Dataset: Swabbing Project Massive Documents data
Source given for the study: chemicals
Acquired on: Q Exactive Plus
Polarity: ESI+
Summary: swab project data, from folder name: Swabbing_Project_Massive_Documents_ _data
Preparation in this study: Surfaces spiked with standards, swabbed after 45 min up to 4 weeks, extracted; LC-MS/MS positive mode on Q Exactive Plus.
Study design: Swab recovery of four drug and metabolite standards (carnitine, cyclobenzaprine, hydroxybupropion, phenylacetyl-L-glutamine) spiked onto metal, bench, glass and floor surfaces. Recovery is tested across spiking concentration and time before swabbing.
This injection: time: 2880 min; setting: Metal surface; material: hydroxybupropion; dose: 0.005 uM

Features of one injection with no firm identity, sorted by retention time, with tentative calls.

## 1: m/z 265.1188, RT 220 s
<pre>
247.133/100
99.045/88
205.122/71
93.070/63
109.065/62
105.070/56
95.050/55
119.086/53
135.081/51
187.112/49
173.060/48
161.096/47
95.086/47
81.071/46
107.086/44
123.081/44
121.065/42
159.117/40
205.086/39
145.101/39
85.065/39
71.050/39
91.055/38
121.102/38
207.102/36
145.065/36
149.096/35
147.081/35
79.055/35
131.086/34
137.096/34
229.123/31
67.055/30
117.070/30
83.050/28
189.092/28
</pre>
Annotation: Composition C13H17N2O4+; not identified further. Likely class: Carboxylic acids and derivatives. A better scan would help confirm this.
Assigned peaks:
  m/z 67.055 C5H7+
  m/z 71.050 C4H7O+
  m/z 79.055 C6H7+
  m/z 81.071 C6H9+
  m/z 83.050 C5H7O+
  m/z 85.065 C5H9O+
  m/z 91.055 C7H7+
  m/z 93.070 C7H9+
  m/z 95.050 C6H7O+
  m/z 95.086 C7H11+
  m/z 99.045 C5H7O2+
  m/z 105.070 C8H9+
  m/z 107.086 C8H11+
  m/z 109.065 C7H9O+
  m/z 117.070 C9H9+
  m/z 119.086 C9H11+
  m/z 121.065 C8H9O+
  m/z 121.102 C9H13+
  m/z 123.081 C8H11O+
  m/z 131.086 C10H11+
  m/z 135.081 C9H11O+
  m/z 137.096 C9H13O+
  m/z 145.065 C10H9O+
  m/z 145.101 C11H13+
  m/z 147.081 C10H11O+
  m/z 149.096 C10H13O+
  m/z 159.117 C12H15+
  m/z 161.096 C11H13O+
  m/z 173.060 C11H9O2+ (C2H8N2O2 lost)
  m/z 189.092 C12H13O2+ (CH4N2O2 lost)
  m/z 205.086 C12H13O3+ (CH4N2O lost)
  m/z 207.102 C12H15O3+ (CH2N2O lost)

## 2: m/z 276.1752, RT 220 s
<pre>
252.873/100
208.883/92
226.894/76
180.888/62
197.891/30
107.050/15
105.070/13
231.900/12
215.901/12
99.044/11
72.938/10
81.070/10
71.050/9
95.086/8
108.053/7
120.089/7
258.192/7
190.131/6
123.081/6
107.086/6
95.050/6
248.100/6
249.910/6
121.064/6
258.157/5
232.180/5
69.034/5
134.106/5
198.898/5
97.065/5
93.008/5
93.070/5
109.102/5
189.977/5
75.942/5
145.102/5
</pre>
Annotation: By mass alone: 105.070 C8H9+, 95.086 C7H11+, 81.070 C6H9+, 71.050 C4H7O+, 69.034 C4H5O+. Formula: undetermined. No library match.

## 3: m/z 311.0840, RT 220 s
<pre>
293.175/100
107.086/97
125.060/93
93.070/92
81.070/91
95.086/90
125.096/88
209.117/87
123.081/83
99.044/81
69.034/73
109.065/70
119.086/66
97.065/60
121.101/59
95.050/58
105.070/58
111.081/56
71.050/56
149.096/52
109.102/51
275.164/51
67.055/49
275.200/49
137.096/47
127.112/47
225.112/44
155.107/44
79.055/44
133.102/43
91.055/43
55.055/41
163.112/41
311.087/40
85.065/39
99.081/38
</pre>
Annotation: Tentative composition C12H15N4O4S+. A better scan would help confirm this.
Assigned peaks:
  m/z 55.055 C4H7+
  m/z 67.055 C5H7+
  m/z 69.034 C4H5O+
  m/z 71.050 C4H7O+
  m/z 79.055 C6H7+
  m/z 81.070 C6H9+
  m/z 85.065 C5H9O+
  m/z 91.055 C7H7+
  m/z 93.070 C7H9+
  m/z 95.050 C6H7O+
  m/z 95.086 C7H11+
  m/z 97.065 C6H9O+
  m/z 99.044 C5H7O2+
  m/z 99.081 C6H11O+
  m/z 105.070 C8H9+
  m/z 107.086 C8H11+
  m/z 109.065 C7H9O+
  m/z 109.102 C8H13+
  m/z 111.081 C7H11O+
  m/z 119.086 C9H11+
  m/z 121.101 C9H13+
  m/z 123.081 C8H11O+
  m/z 125.060 C7H9O2+
  m/z 125.096 C8H13O+
  m/z 133.102 C10H13+
  m/z 137.096 C9H13O+
  m/z 149.096 C10H13O+
  m/z 155.107 C9H15O2+
  m/z 209.117 C10H15N3O2+•
  m/z 225.112 C10H15N3O3+•

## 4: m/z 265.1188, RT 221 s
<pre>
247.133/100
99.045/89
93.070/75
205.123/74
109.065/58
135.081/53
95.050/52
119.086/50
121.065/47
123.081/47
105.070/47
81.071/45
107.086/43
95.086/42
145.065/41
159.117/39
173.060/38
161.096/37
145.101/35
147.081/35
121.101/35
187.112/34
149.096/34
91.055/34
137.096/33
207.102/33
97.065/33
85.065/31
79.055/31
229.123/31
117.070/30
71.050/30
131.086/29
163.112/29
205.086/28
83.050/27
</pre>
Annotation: Composition C13H17N2O4+; not identified further. A better scan would help confirm this.
Assigned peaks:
  m/z 71.050 C4H7O+
  m/z 79.055 C6H7+
  m/z 81.071 C6H9+
  m/z 83.050 C5H7O+
  m/z 85.065 C5H9O+
  m/z 91.055 C7H7+
  m/z 93.070 C7H9+
  m/z 95.050 C6H7O+
  m/z 95.086 C7H11+
  m/z 97.065 C6H9O+
  m/z 99.045 C5H7O2+
  m/z 105.070 C8H9+
  m/z 107.086 C8H11+
  m/z 109.065 C7H9O+
  m/z 117.070 C9H9+
  m/z 119.086 C9H11+
  m/z 121.065 C8H9O+
  m/z 121.101 C9H13+
  m/z 123.081 C8H11O+
  m/z 131.086 C10H11+
  m/z 135.081 C9H11O+
  m/z 137.096 C9H13O+
  m/z 145.065 C10H9O+
  m/z 145.101 C11H13+
  m/z 147.081 C10H11O+
  m/z 149.096 C10H13O+
  m/z 159.117 C12H15+
  m/z 161.096 C11H13O+
  m/z 163.112 C11H15O+
  m/z 173.060 C11H9O2+ (C2H8N2O2 lost)
  m/z 205.086 C12H13O3+ (CH4N2O lost)
  m/z 207.102 C12H15O3+ (CH2N2O lost)

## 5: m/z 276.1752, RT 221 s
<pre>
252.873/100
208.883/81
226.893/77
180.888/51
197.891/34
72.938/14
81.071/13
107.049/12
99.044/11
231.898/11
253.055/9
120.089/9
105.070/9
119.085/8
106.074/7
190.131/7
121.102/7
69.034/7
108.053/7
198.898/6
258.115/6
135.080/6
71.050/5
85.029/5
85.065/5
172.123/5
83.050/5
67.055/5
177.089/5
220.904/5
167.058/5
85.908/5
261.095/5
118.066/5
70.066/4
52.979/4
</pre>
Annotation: By mass alone: 119.085 C9H11+, 105.070 C8H9+, 85.029 C4H5O2+, 81.071 C6H9+, 71.050 C4H7O+, 69.034 C4H5O+. Formula: undetermined. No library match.

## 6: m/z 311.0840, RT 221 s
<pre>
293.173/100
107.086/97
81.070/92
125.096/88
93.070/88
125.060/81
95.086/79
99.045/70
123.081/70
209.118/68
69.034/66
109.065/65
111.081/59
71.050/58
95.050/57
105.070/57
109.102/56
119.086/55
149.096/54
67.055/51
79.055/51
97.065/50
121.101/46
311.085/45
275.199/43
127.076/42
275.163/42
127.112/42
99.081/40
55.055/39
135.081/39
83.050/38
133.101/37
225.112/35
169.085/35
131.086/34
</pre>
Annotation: Tentative composition C12H15N4O4S+. A better scan would help confirm this.
Assigned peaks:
  m/z 55.055 C4H7+
  m/z 67.055 C5H7+
  m/z 69.034 C4H5O+
  m/z 71.050 C4H7O+
  m/z 79.055 C6H7+
  m/z 81.070 C6H9+
  m/z 83.050 C5H7O+
  m/z 93.070 C7H9+
  m/z 95.050 C6H7O+
  m/z 95.086 C7H11+
  m/z 97.065 C6H9O+
  m/z 99.045 C5H7O2+
  m/z 99.081 C6H11O+
  m/z 105.070 C8H9+
  m/z 107.086 C8H11+
  m/z 109.065 C7H9O+
  m/z 109.102 C8H13+
  m/z 111.081 C7H11O+
  m/z 119.086 C9H11+
  m/z 121.101 C9H13+
  m/z 123.081 C8H11O+
  m/z 125.060 C7H9O2+
  m/z 125.096 C8H13O+
  m/z 127.076 C7H11O2+
  m/z 131.086 C10H11+
  m/z 133.101 C10H13+
  m/z 135.081 C9H11O+
  m/z 149.096 C10H13O+
  m/z 169.085 C9H13O3+
  m/z 209.118 C10H15N3O2+•
  m/z 225.112 C10H15N3O3+•
  m/z 311.085 precursor

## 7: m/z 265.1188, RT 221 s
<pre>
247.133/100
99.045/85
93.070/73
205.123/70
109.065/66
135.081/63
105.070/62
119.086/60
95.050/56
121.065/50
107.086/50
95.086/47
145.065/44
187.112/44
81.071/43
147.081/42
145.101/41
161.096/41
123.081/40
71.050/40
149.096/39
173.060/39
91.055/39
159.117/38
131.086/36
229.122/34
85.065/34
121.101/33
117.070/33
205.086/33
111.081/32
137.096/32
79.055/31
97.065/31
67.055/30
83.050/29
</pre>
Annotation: Composition C13H17N2O4+; not identified further. A better scan would help confirm this.
Assigned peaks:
  m/z 67.055 C5H7+
  m/z 71.050 C4H7O+
  m/z 79.055 C6H7+
  m/z 81.071 C6H9+
  m/z 83.050 C5H7O+
  m/z 85.065 C5H9O+
  m/z 91.055 C7H7+
  m/z 93.070 C7H9+
  m/z 95.050 C6H7O+
  m/z 95.086 C7H11+
  m/z 97.065 C6H9O+
  m/z 99.045 C5H7O2+
  m/z 105.070 C8H9+
  m/z 107.086 C8H11+
  m/z 109.065 C7H9O+
  m/z 111.081 C7H11O+
  m/z 117.070 C9H9+
  m/z 119.086 C9H11+
  m/z 121.065 C8H9O+
  m/z 121.101 C9H13+
  m/z 123.081 C8H11O+
  m/z 131.086 C10H11+
  m/z 135.081 C9H11O+
  m/z 137.096 C9H13O+
  m/z 145.065 C10H9O+
  m/z 145.101 C11H13+
  m/z 147.081 C10H11O+
  m/z 149.096 C10H13O+
  m/z 159.117 C12H15+
  m/z 161.096 C11H13O+
  m/z 173.060 C11H9O2+ (C2H8N2O2 lost)
  m/z 205.086 C12H13O3+ (CH4N2O lost)

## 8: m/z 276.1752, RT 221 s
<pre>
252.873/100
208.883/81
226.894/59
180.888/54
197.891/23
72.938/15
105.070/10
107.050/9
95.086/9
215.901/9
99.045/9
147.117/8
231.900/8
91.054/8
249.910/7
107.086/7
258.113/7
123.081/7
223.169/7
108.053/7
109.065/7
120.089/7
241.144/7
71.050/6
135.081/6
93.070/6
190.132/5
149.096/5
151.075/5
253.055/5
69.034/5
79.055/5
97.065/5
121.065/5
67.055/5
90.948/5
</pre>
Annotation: By mass alone: 105.070 C8H9+, 99.045 C5H7O2+, 95.086 C7H11+, 93.070 C7H9+, 91.054 C7H7+, 79.055 C6H7+, 71.050 C4H7O+, 69.034 C4H5O+. Formula: undetermined. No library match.

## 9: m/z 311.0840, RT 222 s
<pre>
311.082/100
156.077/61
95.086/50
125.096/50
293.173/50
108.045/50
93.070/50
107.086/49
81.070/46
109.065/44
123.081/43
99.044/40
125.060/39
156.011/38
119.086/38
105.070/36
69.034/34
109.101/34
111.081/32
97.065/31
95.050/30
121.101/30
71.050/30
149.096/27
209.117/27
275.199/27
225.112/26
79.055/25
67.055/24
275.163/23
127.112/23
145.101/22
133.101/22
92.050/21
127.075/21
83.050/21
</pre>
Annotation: Likely Sulfadimethoxine, COc1cc(NS(=O)(=O)c2ccc(N)cc2)nc(OC)n1 or a close isomer (C12H14N4O4S, [M+H]+). A better scan would help confirm this.
Chance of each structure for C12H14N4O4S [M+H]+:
  Sulfadimethoxine, COc1cc(NS(=O)(=O)c2ccc(N)cc2)nc(OC)n1 35%
  Sulfadoxine, COc1ncnc(NS(=O)(=O)c2ccc(N)cc2)c1OC 7%
  sulphamoprine, COc1cc(OC)nc(NS(=O)(=O)c2ccc(N)cc2)n1 5%
  something else 53%
Assigned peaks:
  m/z 67.055 C5H7+
  m/z 69.034 C4H5O+
  m/z 71.050 C4H7O+
  m/z 79.055 C6H7+
  m/z 81.070 C6H9+
  m/z 83.050 C5H7O+
  m/z 92.050 C6H6N+
  m/z 93.070 C7H9+
  m/z 95.050 C6H7O+
  m/z 95.086 C7H11+
  m/z 97.065 C6H9O+
  m/z 99.044 C5H7O2+
  m/z 105.070 C8H9+
  m/z 107.086 C8H11+
  m/z 108.045 C6H6NO+
  m/z 109.065 C7H9O+
  m/z 109.101 C8H13+
  m/z 111.081 C7H11O+
  m/z 119.086 C9H11+
  m/z 121.101 C9H13+
  m/z 123.081 C8H11O+
  m/z 125.060 C7H9O2+
  m/z 125.096 C8H13O+
  m/z 127.075 C7H11O2+
  m/z 133.101 C10H13+
  m/z 149.096 C10H13O+
  m/z 156.011 C6H6NO2S+
  m/z 156.077 C6H10N3O2+
  m/z 209.117 C10H15N3O2+•
  m/z 225.112 C10H15N3O3+•
  m/z 311.082 precursor

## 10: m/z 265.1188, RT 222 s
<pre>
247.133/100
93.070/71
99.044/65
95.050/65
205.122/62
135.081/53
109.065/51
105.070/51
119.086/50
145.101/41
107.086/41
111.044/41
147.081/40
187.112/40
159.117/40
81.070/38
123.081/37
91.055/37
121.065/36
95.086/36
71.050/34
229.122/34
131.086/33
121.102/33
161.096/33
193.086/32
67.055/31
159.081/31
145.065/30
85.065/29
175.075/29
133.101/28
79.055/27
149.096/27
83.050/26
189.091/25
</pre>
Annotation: Composition C13H17N2O4+; not identified further. A better scan would help confirm this.
Assigned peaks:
  m/z 67.055 C5H7+
  m/z 71.050 C4H7O+
  m/z 79.055 C6H7+
  m/z 81.070 C6H9+
  m/z 83.050 C5H7O+
  m/z 85.065 C5H9O+
  m/z 91.055 C7H7+
  m/z 93.070 C7H9+
  m/z 95.050 C6H7O+
  m/z 95.086 C7H11+
  m/z 99.044 C5H7O2+
  m/z 105.070 C8H9+
  m/z 107.086 C8H11+
  m/z 109.065 C7H9O+
  m/z 111.044 C6H7O2+
  m/z 119.086 C9H11+
  m/z 121.065 C8H9O+
  m/z 121.102 C9H13+
  m/z 123.081 C8H11O+
  m/z 131.086 C10H11+
  m/z 133.101 C10H13+
  m/z 135.081 C9H11O+
  m/z 145.065 C10H9O+
  m/z 145.101 C11H13+
  m/z 147.081 C10H11O+
  m/z 149.096 C10H13O+
  m/z 159.081 C11H11O+
  m/z 159.117 C12H15+
  m/z 161.096 C11H13O+
  m/z 175.075 C11H11O2+ (C2H6N2O2 lost)
  m/z 189.091 C12H13O2+ (CH4N2O2 lost)
  m/z 193.086 C11H13O3+ (C2H4N2O lost)

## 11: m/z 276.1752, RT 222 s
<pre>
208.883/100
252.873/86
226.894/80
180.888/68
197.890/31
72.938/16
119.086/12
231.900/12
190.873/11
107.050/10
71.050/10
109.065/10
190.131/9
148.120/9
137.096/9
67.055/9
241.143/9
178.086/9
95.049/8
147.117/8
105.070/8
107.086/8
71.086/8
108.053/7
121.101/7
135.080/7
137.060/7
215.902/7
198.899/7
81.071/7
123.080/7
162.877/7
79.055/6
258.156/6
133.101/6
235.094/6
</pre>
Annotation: By mass alone: 119.086 C9H11+, 105.070 C8H9+, 81.071 C6H9+, 79.055 C6H7+, 71.086 C5H11+, 71.050 C4H7O+, 67.055 C5H7+. Formula: undetermined. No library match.

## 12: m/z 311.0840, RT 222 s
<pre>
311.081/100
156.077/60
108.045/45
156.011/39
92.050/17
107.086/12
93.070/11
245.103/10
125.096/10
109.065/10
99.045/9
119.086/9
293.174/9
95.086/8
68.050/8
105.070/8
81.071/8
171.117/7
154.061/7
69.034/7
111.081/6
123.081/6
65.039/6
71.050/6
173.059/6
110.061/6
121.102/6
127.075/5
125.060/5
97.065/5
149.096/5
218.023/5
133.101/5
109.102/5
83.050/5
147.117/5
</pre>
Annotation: Likely Sulfadimethoxine, COc1cc(NS(=O)(=O)c2ccc(N)cc2)nc(OC)n1 or a close isomer (C12H14N4O4S, [M+H]+).
Chance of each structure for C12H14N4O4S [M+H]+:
  Sulfadimethoxine, COc1cc(NS(=O)(=O)c2ccc(N)cc2)nc(OC)n1 36%
  Sulfadoxine, COc1ncnc(NS(=O)(=O)c2ccc(N)cc2)c1OC 11%
  sulphamoprine, COc1cc(OC)nc(NS(=O)(=O)c2ccc(N)cc2)n1 4%
  something else 49%
Assigned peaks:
  m/z 65.039 C5H5+
  m/z 68.050 C4H6N+
  m/z 69.034 C4H5O+
  m/z 71.050 C4H7O+
  m/z 81.071 C6H9+
  m/z 83.050 C5H7O+
  m/z 92.050 C6H6N+
  m/z 93.070 C7H9+
  m/z 95.086 C7H11+
  m/z 97.065 C6H9O+
  m/z 99.045 C5H7O2+
  m/z 105.070 C8H9+
  m/z 107.086 C8H11+
  m/z 108.045 C6H6NO+
  m/z 109.065 C7H9O+
  m/z 109.102 C8H13+
  m/z 110.061 C6H8NO+
  m/z 111.081 C7H11O+
  m/z 119.086 C9H11+
  m/z 121.102 C9H13+
  m/z 123.081 C8H11O+
  m/z 125.060 C7H9O2+
  m/z 125.096 C8H13O+
  m/z 127.075 C7H11O2+
  m/z 133.101 C10H13+
  m/z 149.096 C10H13O+
  m/z 154.061 C6H8N3O2+
  m/z 156.011 C6H6NO2S+
  m/z 156.077 C6H10N3O2+
  m/z 218.023 C6H8N3O4S+ (C6H7N lost)
  m/z 245.103 C12H13N4O2+ (H2O2S lost)
  m/z 311.081 precursor

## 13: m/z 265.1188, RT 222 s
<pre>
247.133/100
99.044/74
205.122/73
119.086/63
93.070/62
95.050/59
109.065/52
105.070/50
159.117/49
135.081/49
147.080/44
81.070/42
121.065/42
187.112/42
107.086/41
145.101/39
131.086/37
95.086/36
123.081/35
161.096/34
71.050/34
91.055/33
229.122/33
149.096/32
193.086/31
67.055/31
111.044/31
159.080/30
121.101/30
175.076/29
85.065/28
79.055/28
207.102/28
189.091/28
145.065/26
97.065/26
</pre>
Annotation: Composition C13H17N2O4+; not identified further. Likely class: Carboxylic acids and derivatives. A better scan would help confirm this.
Assigned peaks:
  m/z 67.055 C5H7+
  m/z 71.050 C4H7O+
  m/z 79.055 C6H7+
  m/z 81.070 C6H9+
  m/z 85.065 C5H9O+
  m/z 91.055 C7H7+
  m/z 93.070 C7H9+
  m/z 95.050 C6H7O+
  m/z 95.086 C7H11+
  m/z 97.065 C6H9O+
  m/z 99.044 C5H7O2+
  m/z 105.070 C8H9+
  m/z 107.086 C8H11+
  m/z 109.065 C7H9O+
  m/z 111.044 C6H7O2+
  m/z 119.086 C9H11+
  m/z 121.065 C8H9O+
  m/z 121.101 C9H13+
  m/z 123.081 C8H11O+
  m/z 131.086 C10H11+
  m/z 135.081 C9H11O+
  m/z 145.065 C10H9O+
  m/z 145.101 C11H13+
  m/z 147.080 C10H11O+
  m/z 149.096 C10H13O+
  m/z 159.080 C11H11O+
  m/z 159.117 C12H15+
  m/z 161.096 C11H13O+
  m/z 175.076 C11H11O2+ (C2H6N2O2 lost)
  m/z 189.091 C12H13O2+ (CH4N2O2 lost)
  m/z 193.086 C11H13O3+ (C2H4N2O lost)
  m/z 207.102 C12H15O3+ (CH2N2O lost)

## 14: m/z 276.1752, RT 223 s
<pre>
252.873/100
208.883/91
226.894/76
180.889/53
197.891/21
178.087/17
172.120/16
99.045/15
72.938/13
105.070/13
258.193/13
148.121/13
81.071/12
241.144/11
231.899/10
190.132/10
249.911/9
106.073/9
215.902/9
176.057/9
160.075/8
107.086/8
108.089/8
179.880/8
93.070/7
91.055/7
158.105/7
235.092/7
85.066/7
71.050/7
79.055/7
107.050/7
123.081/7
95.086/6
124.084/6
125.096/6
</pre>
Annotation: By mass alone: 105.070 C8H9+, 95.086 C7H11+, 93.070 C7H9+, 91.055 C7H7+, 85.066 C5H9O+, 81.071 C6H9+, 79.055 C6H7+, 71.050 C4H7O+. Formula: undetermined. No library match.

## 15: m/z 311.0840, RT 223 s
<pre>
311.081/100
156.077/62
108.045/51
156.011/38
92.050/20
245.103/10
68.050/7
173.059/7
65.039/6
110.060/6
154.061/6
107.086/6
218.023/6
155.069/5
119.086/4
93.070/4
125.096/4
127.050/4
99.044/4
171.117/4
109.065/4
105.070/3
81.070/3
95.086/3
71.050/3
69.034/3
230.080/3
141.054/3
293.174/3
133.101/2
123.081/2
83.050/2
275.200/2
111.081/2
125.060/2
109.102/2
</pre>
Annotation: Likely Sulfadimethoxine, COc1cc(NS(=O)(=O)c2ccc(N)cc2)nc(OC)n1 or a close isomer (C12H14N4O4S, [M+H]+).
Chance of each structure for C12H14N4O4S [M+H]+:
  Sulfadimethoxine, COc1cc(NS(=O)(=O)c2ccc(N)cc2)nc(OC)n1 37%
  Sulfadoxine, COc1ncnc(NS(=O)(=O)c2ccc(N)cc2)c1OC 11%
  sulphamoprine, COc1cc(OC)nc(NS(=O)(=O)c2ccc(N)cc2)n1 4%
  something else 48%
Assigned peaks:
  m/z 65.039 C5H5+
  m/z 68.050 C4H6N+
  m/z 69.034 C4H5O+
  m/z 71.050 C4H7O+
  m/z 81.070 C6H9+
  m/z 92.050 C6H6N+
  m/z 93.070 C7H9+
  m/z 95.086 C7H11+
  m/z 99.044 C5H7O2+
  m/z 105.070 C8H9+
  m/z 107.086 C8H11+
  m/z 108.045 C6H6NO+
  m/z 109.065 C7H9O+
  m/z 110.060 C6H8NO+
  m/z 119.086 C9H11+
  m/z 125.096 C8H13O+
  m/z 127.050 C5H7N2O2+
  m/z 154.061 C6H8N3O2+
  m/z 156.011 C6H6NO2S+
  m/z 156.077 C6H10N3O2+
  m/z 173.059 C9H7N3O+•
  m/z 218.023 C6H8N3O4S+ (C6H7N lost)
  m/z 245.103 C12H13N4O2+ (H2O2S lost)
  m/z 311.081 precursor

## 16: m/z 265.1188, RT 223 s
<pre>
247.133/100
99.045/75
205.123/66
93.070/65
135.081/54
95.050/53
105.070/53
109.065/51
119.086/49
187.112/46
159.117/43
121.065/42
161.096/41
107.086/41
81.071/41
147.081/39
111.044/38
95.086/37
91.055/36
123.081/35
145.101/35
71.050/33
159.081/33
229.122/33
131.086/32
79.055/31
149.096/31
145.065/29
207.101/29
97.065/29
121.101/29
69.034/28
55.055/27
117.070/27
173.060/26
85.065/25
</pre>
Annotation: Composition C13H17N2O4+; not identified further. Likely class: Carboxylic acids and derivatives. A better scan would help confirm this.
Assigned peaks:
  m/z 55.055 C4H7+
  m/z 69.034 C4H5O+
  m/z 71.050 C4H7O+
  m/z 79.055 C6H7+
  m/z 81.071 C6H9+
  m/z 85.065 C5H9O+
  m/z 91.055 C7H7+
  m/z 93.070 C7H9+
  m/z 95.050 C6H7O+
  m/z 95.086 C7H11+
  m/z 97.065 C6H9O+
  m/z 99.045 C5H7O2+
  m/z 105.070 C8H9+
  m/z 107.086 C8H11+
  m/z 109.065 C7H9O+
  m/z 111.044 C6H7O2+
  m/z 117.070 C9H9+
  m/z 119.086 C9H11+
  m/z 121.065 C8H9O+
  m/z 121.101 C9H13+
  m/z 123.081 C8H11O+
  m/z 131.086 C10H11+
  m/z 135.081 C9H11O+
  m/z 145.065 C10H9O+
  m/z 145.101 C11H13+
  m/z 147.081 C10H11O+
  m/z 149.096 C10H13O+
  m/z 159.081 C11H11O+
  m/z 159.117 C12H15+
  m/z 161.096 C11H13O+
  m/z 173.060 C11H9O2+ (C2H8N2O2 lost)
  m/z 207.101 C12H15O3+ (CH2N2O lost)
